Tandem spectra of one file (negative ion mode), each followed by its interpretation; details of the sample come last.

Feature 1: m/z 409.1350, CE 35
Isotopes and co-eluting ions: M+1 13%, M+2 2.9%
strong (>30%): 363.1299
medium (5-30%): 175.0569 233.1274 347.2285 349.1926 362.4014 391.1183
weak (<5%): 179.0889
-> Tentative composition C16H25O12-. Another ion of the same compound would help confirm this. Confidence 0.68. RT = 1769 s.
Peak formulas, by exact mass: 363.1299 C15H23O10- (CH2O2 lost)

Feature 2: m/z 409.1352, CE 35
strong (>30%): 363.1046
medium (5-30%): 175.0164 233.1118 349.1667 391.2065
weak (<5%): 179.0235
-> Tentative composition C16H25O12-. Another ion of the same compound would help confirm this. Much of the strong signal is not assigned to this ion. The spectrum may be mixed. RT = 1765 s

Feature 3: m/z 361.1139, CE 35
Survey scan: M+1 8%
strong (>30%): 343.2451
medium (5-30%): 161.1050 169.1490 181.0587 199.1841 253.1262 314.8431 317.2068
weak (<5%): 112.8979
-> Tentative composition C15H21O10-. Another ion of the same compound would help confirm this. Much of the strong signal is not assigned to this ion. RT = 1770 s

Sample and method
Listed for the study as a whole: Petroselinum crispum, blank sample
Mass spectrometer: LTQ-FT (Thermo Fisher Scientific)
This injection: organism: Petroselinum crispum; treatment: greenhouse grown, 15N labeled; tissue: shoot; cultivar: Paramount
Project: LC-MS analysis of parsley
